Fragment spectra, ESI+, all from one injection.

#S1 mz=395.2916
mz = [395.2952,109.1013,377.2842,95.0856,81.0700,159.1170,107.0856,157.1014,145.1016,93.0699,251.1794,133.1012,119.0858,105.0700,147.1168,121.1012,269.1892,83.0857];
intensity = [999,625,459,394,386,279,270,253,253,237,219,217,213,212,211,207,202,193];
ion = ["C27H39O2+ (precursor)","C8H13+","C27H37O+ (H2O lost)","C7H11+","C6H9+","C12H15+","C8H11+","C12H13+","C11H13+","C7H9+","C19H23+","","C9H11+","C8H9+","C11H15+","","C19H25O+","C6H11+"]
ID: Best ion formula, uncertain: C27H39O2+. This scan alone may not settle the call. (p = 0.90). Elutes at 195 s.
Possible structures (probability): Calcipotriol, C=C1C(=CC=C2CCCC3(C)C2CCC3C(C)C=CC(O)C2CC2)CC(O)CC1O as [M+H-H2O]+ (32%) | CC(C=CC(O)C1CC1)C1CCC2C1(C)CCCC21C2CC3=C(CC(O)CC3O)C21 as [M+H-H2O]+ (6%) | CC(C=CC(O)C(C)(C)O)C1CCC2C3=CC=C4CC(O)CC(O)C4(C)C3CCC21C as [M+H-2H2O]+ (in silico) (4%) | C=C1C(=CC=C2CCCC3(C)C2CCC3C(C)C=CCC(C)(O)CO)CC(O)CC1O as [M+H-2H2O]+ (4%) | C=C1C(=CC=C2CCCC3(C)C(C(C)CC=CC(C)(C)O)=CCC23)CC(O)CC1O as [M+H-H2O]+ (3%) | other (51%)

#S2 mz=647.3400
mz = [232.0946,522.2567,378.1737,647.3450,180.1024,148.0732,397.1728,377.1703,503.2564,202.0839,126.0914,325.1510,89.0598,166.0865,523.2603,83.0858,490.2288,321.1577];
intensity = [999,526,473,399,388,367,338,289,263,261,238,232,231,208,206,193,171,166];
ion = ["C11H15NNaO3+","","C17H27N2NaO6+•","C34H48N4NaO7+ (precursor)","C10H14NO2+","C7H11NNaO+","","","","C10H13NNaO2+","C7H12NO+","","","C9H12NO2+","","C6H11+","C26H33N3NaO5+",""]
ID: Ion C34H48N4NaO7+, likely [M+Na]+ of C34H48N4O7; structure open. (p = 0.79). Elutes at 195 s.

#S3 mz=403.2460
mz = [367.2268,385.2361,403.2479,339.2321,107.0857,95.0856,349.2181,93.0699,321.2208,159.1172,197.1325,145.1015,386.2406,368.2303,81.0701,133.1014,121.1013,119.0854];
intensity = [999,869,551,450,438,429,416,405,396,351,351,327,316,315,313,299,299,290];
ion = ["C24H31O3+ (2 H2O lost)","C24H33O4+ (H2O lost)","C24H35O5+ (precursor)","C23H31O2+ (CH2O2 + H2O lost)","C8H11+","C7H11+","C24H29O2+ (3 H2O lost)","C7H9+","C23H29O+ (CH6O4 lost)","C12H15+","C15H17+","C11H13+","","","C6H9+","","","C9H11+"]
ID: [M+H]+ of C24H34O5; probably Dehydrocholic acid, CC(CCC(=O)O)C1CCC2C3C(=O)CC4CC(=O)CCC4(C)C3CC(=O)C12C or a near isomer. (p = 0.81). Elutes at 196 s.
Possible structures for C24H34O5 [M+H]+ (probability): Dehydrocholic acid, CC(CCC(=O)O)C1CCC2C3C(=O)CC4CC(=O)CCC4(C)C3CC(=O)C12C (17%) | CC(CCC(=O)O)C1CCC2C3CC(=O)C4CC(=O)CCC4(C)C3CC(=O)C12C (10%) | 3,12,15-Trioxo-5beta-cholan-24-oic Acid, CC(CCC(=O)O)C1CC(=O)C2C3CCC4CC(=O)CCC4(C)C3CC(=O)C12C (9%) | other (64%)

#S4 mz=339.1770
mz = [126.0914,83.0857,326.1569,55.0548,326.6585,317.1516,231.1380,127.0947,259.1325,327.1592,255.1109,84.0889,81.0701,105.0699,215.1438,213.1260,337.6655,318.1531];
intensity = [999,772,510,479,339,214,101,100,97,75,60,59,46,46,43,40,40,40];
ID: By mass alone: 83.0857 C6H11+, 55.0548 C4H7+. Elutes at 196 s.

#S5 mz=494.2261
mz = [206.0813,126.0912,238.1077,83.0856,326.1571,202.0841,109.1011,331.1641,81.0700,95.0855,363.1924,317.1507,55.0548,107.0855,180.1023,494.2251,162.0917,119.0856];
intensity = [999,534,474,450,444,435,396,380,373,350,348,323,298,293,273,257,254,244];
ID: By mass alone: 119.0856 C9H11+, 109.1011 C8H13+, 107.0855 C8H11+, 95.0855 C7H11+, 83.0856 C6H11+, 81.0700 C6H9+, 55.0548 C4H7+. Elutes at 196 s.

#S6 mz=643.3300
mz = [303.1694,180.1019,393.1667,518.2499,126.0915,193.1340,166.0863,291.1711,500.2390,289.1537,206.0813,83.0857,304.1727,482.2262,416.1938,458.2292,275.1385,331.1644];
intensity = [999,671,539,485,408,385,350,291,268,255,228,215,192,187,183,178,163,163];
ion = ["C17H23N2O3+","C10H14NO2+","C19H25N2O7+","C26H36N3O8+","C7H12NO+","C11H17N2O+","C9H12NO2+","C16H23N2O3+","C26H34N3O7+","C16H21N2O3+","C11H12NO3+","C6H11+","","","","C24H32N3O6+","C15H19N2O3+","C18H23N2O4+"]
ID: Ion C33H47N4O9+, likely [M+H]+ of C33H46N4O9; structure open. This scan alone may not settle the call. (p = 0.73). Elutes at 200 s.

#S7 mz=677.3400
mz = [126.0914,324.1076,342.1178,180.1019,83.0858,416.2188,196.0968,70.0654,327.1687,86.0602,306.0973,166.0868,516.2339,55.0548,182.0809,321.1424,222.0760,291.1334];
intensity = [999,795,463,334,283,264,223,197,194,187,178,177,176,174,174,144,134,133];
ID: By mass alone: 86.0602 C4H8NO+, 83.0858 C6H11+, 70.0654 C4H8N+, 55.0548 C4H7+. Commonly read as 70.0654 (proline immonium), though other structures fit. Elutes at 200 s.

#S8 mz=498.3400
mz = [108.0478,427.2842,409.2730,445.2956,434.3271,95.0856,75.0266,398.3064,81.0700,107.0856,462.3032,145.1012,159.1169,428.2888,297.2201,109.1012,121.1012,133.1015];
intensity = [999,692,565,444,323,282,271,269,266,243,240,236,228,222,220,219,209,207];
ion = ["","C27H39O4+ (H9NO3 lost)","C27H37O3+ (H11NO4 lost)","C27H41O5+ (2 H2O + NH3 lost)","C26H44NO4+ (CH2O2 + H2O lost)","C7H11+","","C26H40NO2+","C6H9+","C8H11+","","C11H13+","C12H15+","","","C8H13+","",""]
ID: Best ion formula, uncertain: C27H48NO7+. This scan alone may not settle the call. (p = 0.79). Elutes at 201 s.

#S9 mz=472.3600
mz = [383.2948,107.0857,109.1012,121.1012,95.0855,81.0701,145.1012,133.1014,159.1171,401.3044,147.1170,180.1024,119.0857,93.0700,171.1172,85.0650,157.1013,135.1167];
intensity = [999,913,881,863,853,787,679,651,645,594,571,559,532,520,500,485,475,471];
ion = ["C26H39O2+ (H11NO4 lost)","C8H11+","C8H13+","","C7H11+","C6H9+","C11H13+","","C12H15+","C26H41O3+ (H9NO3 lost)","C11H15+","C10H14NO2+","C9H11+","C7H9+","C13H15+","C5H9O+","C12H13+","C10H15+"]
ID: Best ion formula, uncertain: C26H50NO6+. (p = 0.68). Elutes at 201 s.

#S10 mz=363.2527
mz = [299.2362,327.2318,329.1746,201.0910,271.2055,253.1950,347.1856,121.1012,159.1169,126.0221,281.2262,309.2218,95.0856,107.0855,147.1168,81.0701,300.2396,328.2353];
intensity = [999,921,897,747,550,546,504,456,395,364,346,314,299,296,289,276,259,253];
ion = ["C21H31O+ (CH2O2 + H2O lost)","C22H31O2+ (2 H2O lost)","","","C19H27O+ (C3H8O3 lost)","C19H25+","","","C12H15+","","C21H29+ (CH6O4 lost)","C22H29O+ (3 H2O lost)","C7H11+","C8H11+","C11H15+","C6H9+","",""]
ID: Ion C22H35O4+, likely [M+H]+ of C22H34O4; structure open. Class: Steroids and steroid derivatives. (p = 0.77). Elutes at 203 s.
Possible structures for C22H34O4 [M+H]+ (probability): CC(C(=O)O)C1CCC2C3CCC4CC(O)CCC4(C)C3C(=O)CC12C (20%) | CC1CCC2C3CCC(C(C)C(=O)O)C3(C)CC(=O)C23CCCC(C1)O3 (7%) | CC1C(=O)OC2CC3C4CCC5CC(O)C(O)CC5(C)C4CCC3(C)C21 (6%) | other (67%)

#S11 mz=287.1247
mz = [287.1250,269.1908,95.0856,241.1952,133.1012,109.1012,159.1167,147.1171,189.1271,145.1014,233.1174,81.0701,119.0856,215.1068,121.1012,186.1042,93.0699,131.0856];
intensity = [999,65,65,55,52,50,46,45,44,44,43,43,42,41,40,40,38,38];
ion = ["C15H20NaO4+ (precursor)","","C7H11+","","","C8H13+","C12H15+","C11H15+","C13H17O+ (C2H3NaO3 lost)","C11H13+","C14H17O3+ (CH3NaO lost)","C6H9+","C9H11+","C14H15O2+ (CH5NaO2 lost)","","C13H14O+•","C7H9+","C10H11+"]
ID: Best ion formula, uncertain: C15H20NaO4+. (p = 0.74). Elutes at 205 s.

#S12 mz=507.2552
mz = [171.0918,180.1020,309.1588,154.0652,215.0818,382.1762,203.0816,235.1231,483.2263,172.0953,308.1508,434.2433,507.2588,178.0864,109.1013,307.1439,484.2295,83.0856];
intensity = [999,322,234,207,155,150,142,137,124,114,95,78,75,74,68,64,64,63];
ion = ["C11H11N2+","C10H14NO2+","C19H21N2O2+","C11H8N+","C12H11N2O2+","C21H24N3O4+","C11H11N2O2+","C16H15N2+","","","C16H22NO5+","C26H32N3O3+ (C2H3NO2 lost)","C28H35N4O5+ (precursor)","C10H12NO2+","C8H13+","C19H19N2O2+","","C6H11+"]
ID: Best ion formula, uncertain: C28H35N4O5+. (p = 0.54). Elutes at 205 s.

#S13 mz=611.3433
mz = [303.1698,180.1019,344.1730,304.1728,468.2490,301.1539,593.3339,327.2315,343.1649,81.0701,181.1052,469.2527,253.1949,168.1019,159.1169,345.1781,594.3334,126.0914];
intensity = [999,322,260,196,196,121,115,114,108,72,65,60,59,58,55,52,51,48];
ion = ["C17H23N2O3+","C10H14NO2+","C19H24N2O4+•","","C26H34N3O5+","C17H21N2O3+","C33H45N4O6+ (H2O lost)","C22H31O2+","C19H23N2O4+","C6H9+","","","C19H25+","C9H14NO2+","C12H15+","","","C7H12NO+"]
ID: Ion C33H47N4O7+, likely [M+H]+ of C33H46N4O7; structure open. Class: Tetrapyrroles and derivatives. (p = 0.86). Elutes at 206 s.

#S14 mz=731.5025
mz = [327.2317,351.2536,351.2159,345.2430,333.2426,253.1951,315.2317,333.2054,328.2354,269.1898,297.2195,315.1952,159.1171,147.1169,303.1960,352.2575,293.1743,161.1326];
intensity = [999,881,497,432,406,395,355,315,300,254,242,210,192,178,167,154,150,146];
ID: By mass alone: 161.1326 C12H17+, 159.1171 C12H15+, 147.1169 C11H15+. Elutes at 206 s.

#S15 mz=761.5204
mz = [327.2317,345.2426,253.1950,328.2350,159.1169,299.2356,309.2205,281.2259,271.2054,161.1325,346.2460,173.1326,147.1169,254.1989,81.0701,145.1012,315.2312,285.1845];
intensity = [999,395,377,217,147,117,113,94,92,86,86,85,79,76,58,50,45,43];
ion = ["C22H31O2+","C22H33O3+","C19H25+","","C12H15+","C21H31O+","C22H29O+","C21H29+","C19H27O+","C12H17+","","C13H17+","C11H15+","","C6H9+","C11H13+","C21H31O2+","C19H25O2+"]
ID: Best ion formula, uncertain: C44H73O10+. (p = 0.75). Elutes at 207 s.
Possible structures for C22H36O5 [2M+H]+ (probability): Bisnorcholic acid, CC(C(=O)O)C1CCC2C3C(O)CC4CC(O)CCC4(C)C3CC(O)C12C (30%) | Dinoravicholic acid, CC(C(=O)O)C1C(O)CC2C3C(O)CC4CC(O)CCC4(C)C3CCC21C (13%) | Dinorhyocholic acid, CC(C(=O)O)C1CCC2C3C(O)C(O)C4CC(O)CCC4(C)C3CCC12C (4%) | other (53%)

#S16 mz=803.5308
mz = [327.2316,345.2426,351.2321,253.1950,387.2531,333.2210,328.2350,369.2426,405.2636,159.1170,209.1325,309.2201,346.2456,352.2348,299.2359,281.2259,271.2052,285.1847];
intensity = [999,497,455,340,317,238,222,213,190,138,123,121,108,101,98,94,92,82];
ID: By mass alone: 159.1170 C12H15+. Elutes at 207 s.

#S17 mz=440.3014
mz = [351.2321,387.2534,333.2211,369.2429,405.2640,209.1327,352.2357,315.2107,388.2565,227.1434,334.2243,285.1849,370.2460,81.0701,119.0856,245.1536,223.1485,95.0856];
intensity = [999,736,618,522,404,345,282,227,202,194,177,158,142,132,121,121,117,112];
ion = ["C24H31O2+ (H11NO4 lost)","C24H35O4+ (2 H2O + NH3 lost)","","C24H33O3+ (H9NO3 lost)","C24H37O5+ (H2O + NH3 lost)","C16H17+","","","","C16H19O+","","","","C6H9+","C9H11+","","C17H19+","C7H11+"]
ID: Ion C24H42NO6+, likely [M+NH4]+ of C24H38O6; structure open. Class: Steroids and steroid derivatives. (p = 0.89). Elutes at 208 s.
Possible structures for C24H38O6 [M+NH4]+ (probability): CC(CCC(=O)O)C1CCC2C3C(=O)C(O)C4CC(O)CCC4(C)C3CC(O)C12C (15%) | CC(CCC(=O)O)C1CCC2C3C(O)CC4CC(O)CCC4(C)C3C(=O)C(O)C12C (11%) | CC(CCC(=O)O)C1CCC2C3C(O)CC4CC(=O)C(O)CC4(C)C3CC(O)C12C (5%) | other (69%)

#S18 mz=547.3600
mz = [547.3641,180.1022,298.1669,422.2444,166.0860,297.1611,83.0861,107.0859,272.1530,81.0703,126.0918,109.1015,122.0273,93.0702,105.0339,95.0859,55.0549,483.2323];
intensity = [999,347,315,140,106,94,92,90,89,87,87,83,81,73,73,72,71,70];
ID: Best ion formula, uncertain: C30H52NaO7+. This scan alone may not settle the call. Elutes at 209 s.

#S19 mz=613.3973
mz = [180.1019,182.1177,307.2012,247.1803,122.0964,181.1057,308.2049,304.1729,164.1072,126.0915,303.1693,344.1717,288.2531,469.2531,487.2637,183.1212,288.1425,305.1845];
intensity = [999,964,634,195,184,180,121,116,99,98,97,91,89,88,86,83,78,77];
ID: Possibly a dimer of the ion at 307.2012. By mass alone: 122.0964 C8H12N+. Elutes at 211 s.

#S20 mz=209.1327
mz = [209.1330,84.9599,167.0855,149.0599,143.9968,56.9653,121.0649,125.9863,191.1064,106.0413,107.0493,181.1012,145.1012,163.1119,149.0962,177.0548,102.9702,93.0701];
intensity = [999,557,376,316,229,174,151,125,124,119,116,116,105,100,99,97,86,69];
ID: Reads as calcium adduct ion (CaC10H21N2+). (p = 0.56). Elutes at 212 s.

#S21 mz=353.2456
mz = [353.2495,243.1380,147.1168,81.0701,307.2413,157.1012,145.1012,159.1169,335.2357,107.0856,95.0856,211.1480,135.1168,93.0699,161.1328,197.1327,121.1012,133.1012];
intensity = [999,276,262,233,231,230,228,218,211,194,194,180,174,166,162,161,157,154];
ion = ["C24H33O2+ (precursor)","C16H19O2+","C11H15+","C6H9+","C23H31+ (CH2O2 lost)","C12H13+","C11H13+","C12H15+","C24H31O+ (H2O lost)","C8H11+","C7H11+","C16H19+","C10H15+","C7H9+","C12H17+","C15H17+","",""]
ID: The ion is C24H33O2+. This scan alone may not settle the call. (p = 0.96). Elutes at 213 s.

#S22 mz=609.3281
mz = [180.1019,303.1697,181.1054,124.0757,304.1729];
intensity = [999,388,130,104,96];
ion = ["C10H14NO2+","C17H23N2O3+","","C7H10NO+",""]
ID: Best ion formula, uncertain: C33H45N4O7+. Class: Tetrapyrroles and derivatives. (p = 0.87). Elutes at 214 s.

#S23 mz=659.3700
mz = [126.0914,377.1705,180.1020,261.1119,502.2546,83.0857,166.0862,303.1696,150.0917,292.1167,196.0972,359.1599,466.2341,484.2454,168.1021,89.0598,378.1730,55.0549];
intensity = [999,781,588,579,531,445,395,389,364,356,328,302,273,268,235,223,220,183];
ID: By mass alone: 89.0598 C4H9O2+, 83.0857 C6H11+, 55.0549 C4H7+. Commonly read as 89.0598 (polyethylene glycol unit), though other structures fit. Elutes at 215 s.

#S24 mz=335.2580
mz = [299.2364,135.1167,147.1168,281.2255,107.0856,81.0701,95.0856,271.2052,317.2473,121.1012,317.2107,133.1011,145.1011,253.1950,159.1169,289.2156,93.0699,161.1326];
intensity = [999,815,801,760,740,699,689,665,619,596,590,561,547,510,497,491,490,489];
ion = ["C21H31O+ (2 H2O lost)","C10H15+","C11H15+","C21H29+ (3 H2O lost)","C8H11+","C6H9+","C7H11+","C19H27O+ (C2H8O2 lost)","C21H33O2+ (H2O lost)","","","","C11H13+","C19H25+ (C2H10O3 lost)","C12H15+","C19H29O2+ (C2H6O lost)","C7H9+","C12H17+"]
ID: Tentatively 11-Keto-pregnanediol, CC(O)C1CCC2C3CCC4CC(O)CCC4(C)C3C(=O)CC12C or a related isomer (C21H34O3, [M+H]+). (p = 0.62). Elutes at 216 s.
Possible structures for C21H34O3 [M+H]+ (probability): 11-Keto-pregnanediol, CC(O)C1CCC2C3CCC4CC(O)CCC4(C)C3C(=O)CC12C (10%) | other (90%)

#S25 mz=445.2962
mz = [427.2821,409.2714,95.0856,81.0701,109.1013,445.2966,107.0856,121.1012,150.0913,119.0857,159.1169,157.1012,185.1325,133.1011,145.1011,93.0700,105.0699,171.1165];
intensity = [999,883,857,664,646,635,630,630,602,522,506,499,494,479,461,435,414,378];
ion = ["C27H39O4+ (H2O lost)","C27H37O3+ (2 H2O lost)","C7H11+","C6H9+","C8H13+","C27H41O5+ (precursor)","C8H11+","","","C9H11+","C12H15+","C12H13+","C14H17+","","C11H13+","C7H9+","C8H9+","C13H15+"]
ID: The ion is C27H41O5+. This scan alone may not settle the call. (p = 0.95). Elutes at 216 s.

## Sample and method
Organism or sample type: Rattus norvegicus
Mass spectrometer: Q Exactive
Preparation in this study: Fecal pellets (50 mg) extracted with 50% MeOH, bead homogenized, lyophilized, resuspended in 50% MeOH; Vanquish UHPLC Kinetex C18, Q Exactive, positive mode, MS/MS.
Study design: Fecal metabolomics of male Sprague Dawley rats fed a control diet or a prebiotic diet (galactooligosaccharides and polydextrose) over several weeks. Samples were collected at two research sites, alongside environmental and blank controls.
Material: feces
Study: ONR RatStudy
